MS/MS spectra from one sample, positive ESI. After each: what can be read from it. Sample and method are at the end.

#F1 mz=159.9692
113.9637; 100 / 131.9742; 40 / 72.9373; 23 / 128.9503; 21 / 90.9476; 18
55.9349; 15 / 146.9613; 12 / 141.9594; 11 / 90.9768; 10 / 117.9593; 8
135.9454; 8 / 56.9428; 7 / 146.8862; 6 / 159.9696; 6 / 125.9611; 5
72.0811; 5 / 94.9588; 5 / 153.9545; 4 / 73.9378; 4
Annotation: Likely inorganic or metal-containing ion. Confidence 0.80. Retention time: 0.1 min.

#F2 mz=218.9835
218.9837; 100 <C7H4N2NaO3S+ precursor> / 190.9889; 22 <C6H4N2NaO2S+ (loss of CO)> / 200.9737; 12 / 194.9731; 6 / 84.0810; 4
84.9596; 4 / 134.9986; 4 <C4H4N2NaS+ (loss of C3O3)> / 214.9789; 3 / 196.9681; 2 / 162.9939; 2 <C5H4N2NaOS+ (loss of C2O2)>
129.1017; 2 / 147.1118; 2 / 60.0626; 1
Annotation: Best ion formula, uncertain: C7H4N2NaO3S+. This spectrum alone may not be enough to confirm it. Confidence 0.69. Retention time: 0.2 min.

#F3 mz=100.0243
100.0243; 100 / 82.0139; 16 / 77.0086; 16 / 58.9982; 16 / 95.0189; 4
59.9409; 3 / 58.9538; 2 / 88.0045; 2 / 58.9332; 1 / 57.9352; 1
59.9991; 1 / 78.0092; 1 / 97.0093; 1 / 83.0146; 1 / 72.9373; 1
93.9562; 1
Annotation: Probably not a sample metabolite as such: magnesium adduct ion, MgC2H6NO2+. Confidence 0.88. Retention time: 0.2 min.

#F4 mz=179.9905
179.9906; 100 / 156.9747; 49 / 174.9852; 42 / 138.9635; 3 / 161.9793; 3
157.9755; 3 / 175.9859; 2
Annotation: Likely inorganic or metal-containing ion. Confidence 0.80. Retention time: 0.2 min.

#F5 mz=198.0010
179.9906; 100 <C5H3NNaO5+ (loss of H2O)> / 198.0014; 48 <C5H5NNaO6+ precursor> / 156.9748; 24 <C3H2NaO6+ (loss of C2H3N)> / 174.9852; 14 / 84.9598; 8
180.9913; 6 / 161.9801; 4 / 137.0692; 2 / 138.9641; 2
Annotation: Likely formula C5H5NO6 ([M+Na]+, ion C5H5NNaO6+). Confidence 0.73. Retention time: 0.2 min.
Ranked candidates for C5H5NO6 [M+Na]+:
  N=C(C(=O)O)C(C(=O)O)C(=O)O (in silico), p=11%
  O=C1NC(=O)C(O)(O)C(O)=C1O (in silico), p=4%
  something else, p=85%

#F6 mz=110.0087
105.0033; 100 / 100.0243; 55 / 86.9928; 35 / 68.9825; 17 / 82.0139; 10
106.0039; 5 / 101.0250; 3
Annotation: Probably not a sample metabolite as such: magnesium adduct ion, MgC3H4NO2+. Confidence 0.96. Retention time: 0.2 min.

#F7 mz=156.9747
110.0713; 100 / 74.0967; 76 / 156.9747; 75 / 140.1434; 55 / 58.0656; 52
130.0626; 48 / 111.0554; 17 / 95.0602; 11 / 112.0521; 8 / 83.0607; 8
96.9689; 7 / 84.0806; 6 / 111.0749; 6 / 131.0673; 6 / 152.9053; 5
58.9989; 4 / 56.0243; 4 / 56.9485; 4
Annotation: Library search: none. Formula: undetermined. Retention time: 0.3 min.

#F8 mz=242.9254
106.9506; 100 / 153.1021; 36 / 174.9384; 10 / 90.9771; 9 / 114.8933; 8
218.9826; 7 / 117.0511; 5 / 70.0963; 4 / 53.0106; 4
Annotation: Likely inorganic or metal-containing ion. Confidence 0.80. Retention time: 0.3 min.

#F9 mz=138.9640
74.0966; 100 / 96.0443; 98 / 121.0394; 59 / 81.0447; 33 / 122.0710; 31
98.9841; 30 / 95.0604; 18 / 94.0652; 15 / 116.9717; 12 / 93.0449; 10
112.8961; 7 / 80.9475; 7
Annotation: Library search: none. Formula: undetermined. Retention time: 0.3 min.

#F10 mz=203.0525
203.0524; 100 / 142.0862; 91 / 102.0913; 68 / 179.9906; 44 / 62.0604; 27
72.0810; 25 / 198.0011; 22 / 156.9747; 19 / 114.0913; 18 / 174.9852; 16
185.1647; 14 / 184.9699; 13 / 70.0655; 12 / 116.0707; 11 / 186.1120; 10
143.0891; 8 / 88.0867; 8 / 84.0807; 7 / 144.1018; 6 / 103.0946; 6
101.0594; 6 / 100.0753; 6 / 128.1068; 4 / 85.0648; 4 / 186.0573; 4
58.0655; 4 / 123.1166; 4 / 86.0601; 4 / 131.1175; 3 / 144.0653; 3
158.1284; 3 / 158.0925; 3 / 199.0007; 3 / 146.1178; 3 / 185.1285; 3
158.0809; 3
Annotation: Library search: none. Formula: undetermined. Low-mass fragments fit 101.0594 C5H9O2+. Retention time: 0.3 min.

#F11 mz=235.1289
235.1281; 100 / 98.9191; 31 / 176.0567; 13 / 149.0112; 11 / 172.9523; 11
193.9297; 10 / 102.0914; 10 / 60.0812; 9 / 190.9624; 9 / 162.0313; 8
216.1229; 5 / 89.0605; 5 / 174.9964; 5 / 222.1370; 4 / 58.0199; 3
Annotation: Best ion formula, uncertain: C9H19N2O5+. This ion alone may not settle the call. Retention time: 0.3 min.

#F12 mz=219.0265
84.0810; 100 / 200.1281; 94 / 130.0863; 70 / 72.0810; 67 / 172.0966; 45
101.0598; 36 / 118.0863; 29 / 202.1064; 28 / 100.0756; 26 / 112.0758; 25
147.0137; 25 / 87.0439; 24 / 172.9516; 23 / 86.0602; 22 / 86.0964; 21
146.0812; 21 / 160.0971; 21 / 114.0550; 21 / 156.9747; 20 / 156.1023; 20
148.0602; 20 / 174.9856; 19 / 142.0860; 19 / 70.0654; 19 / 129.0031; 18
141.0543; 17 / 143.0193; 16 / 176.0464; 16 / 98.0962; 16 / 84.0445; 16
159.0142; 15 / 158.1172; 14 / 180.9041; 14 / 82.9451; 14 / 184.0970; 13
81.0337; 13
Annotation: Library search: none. Formula: undetermined. Low-mass fragments fit 114.0550 C5H8NO2+, 86.0602 C4H8NO+, 84.0445 C4H6NO+, 81.0337 C5H5O+, 70.0654 C4H8N+. Retention time: 0.3 min.

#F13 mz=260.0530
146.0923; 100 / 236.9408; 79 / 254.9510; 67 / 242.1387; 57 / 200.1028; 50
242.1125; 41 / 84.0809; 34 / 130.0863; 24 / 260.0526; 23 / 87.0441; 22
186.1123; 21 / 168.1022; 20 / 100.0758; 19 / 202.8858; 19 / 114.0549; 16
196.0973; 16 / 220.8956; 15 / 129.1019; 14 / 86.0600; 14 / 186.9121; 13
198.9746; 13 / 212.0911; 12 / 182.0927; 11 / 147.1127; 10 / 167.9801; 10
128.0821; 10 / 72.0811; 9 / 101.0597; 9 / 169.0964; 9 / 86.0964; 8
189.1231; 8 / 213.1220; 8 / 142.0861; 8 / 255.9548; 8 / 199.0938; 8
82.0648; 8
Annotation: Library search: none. Formula: undetermined. Low-mass fragments fit 128.0821 C5H10N3O+, 114.0549 C5H8NO2+, 101.0597 C5H9O2+, 100.0758 C5H10NO+, 87.0441 C4H7O2+, 86.0600 C4H8NO+, 82.0648 C5H8N+, 72.0811 C4H10N+. Retention time: 0.3 min.

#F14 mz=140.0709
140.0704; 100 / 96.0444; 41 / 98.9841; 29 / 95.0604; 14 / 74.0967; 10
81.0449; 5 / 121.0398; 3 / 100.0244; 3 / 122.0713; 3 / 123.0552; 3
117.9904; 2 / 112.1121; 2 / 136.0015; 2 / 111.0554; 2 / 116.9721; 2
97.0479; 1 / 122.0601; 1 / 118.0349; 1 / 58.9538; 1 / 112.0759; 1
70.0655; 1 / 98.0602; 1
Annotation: The ion is C7H10NO2+. May be an in-source fragment. Retention time: 0.3 min.

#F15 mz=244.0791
244.0793; 100 <C8H15NNaO6+ precursor> / 142.9480; 50 / 153.1022; 22 / 114.0913; 21 <C6H12NO+> / 100.0755; 21 <C5H10NO+>
226.0687; 19 <C8H13NNaO5+ (loss of H2O)> / 203.0525; 19 <C6H12NaO6+ (loss of C2H3N)> / 84.0807; 15 <C5H10N+> / 226.1055; 12 / 179.9910; 10
116.0708; 9 <C5H10NO2+> / 142.0867; 8 <C7H12NO2+> / 86.0603; 8 <C4H8NO+> / 70.0655; 8 <C4H8N+> / 101.0596; 8 <C5H9O2+>
146.0927; 7 / 98.0599; 7 <C5H8NO+> / 112.8955; 7 / 186.9119; 7 / 87.0439; 6 <C4H7O2+>
130.0864; 6 <C6H12NO2+> / 198.1115; 6 / 140.0711; 6 <C7H10NO2+> / 128.0703; 6 <C6H10NO2+> / 159.9104; 6
124.9369; 5 / 81.0343; 5 <C5H5O+> / 84.0449; 5 <C4H6NO+>
Annotation: Likely formula C8H15NO6 ([M+Na]+, ion C8H15NNaO6+). A better scan would help confirm this. Confidence 0.76. Retention time: 0.3 min.

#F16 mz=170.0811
152.0706; 100 <C8H10NO2+ (loss of H2O)> / 170.0810; 32 <C8H12NO3+ precursor> / 134.0600; 23 <C8H8NO+ (loss of 2 H2O)> / 126.0549; 4 <C6H8NO2+ (loss of C2H4O)> / 153.0744; 4
108.0443; 4 / 124.0757; 2
Annotation: Likely pyridoxine, Cc1ncc(CO)c(CO)c1O (C8H11NO3, [M+H]+). Likely class: Pyridines and derivatives. Confidence 0.80. Retention time: 0.3 min.
Ranked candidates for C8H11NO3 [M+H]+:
  pyridoxine, Cc1ncc(CO)c(CO)c1O, p=80%
  something else, p=20%

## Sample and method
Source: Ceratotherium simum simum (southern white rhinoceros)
Mass spectrometer: Q Exactive
Study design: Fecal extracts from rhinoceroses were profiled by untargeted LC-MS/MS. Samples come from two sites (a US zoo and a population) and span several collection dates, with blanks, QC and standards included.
Health: healthy
Sex: female
Latitude and longitude as deposited: 32.88 N, 117.23 W
Setting: zoo
Method: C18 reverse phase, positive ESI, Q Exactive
Extract: methanol-water (1:1)
Material: feces
Data set: SD Zoo - Rhino fecal samples 2019
MassIVE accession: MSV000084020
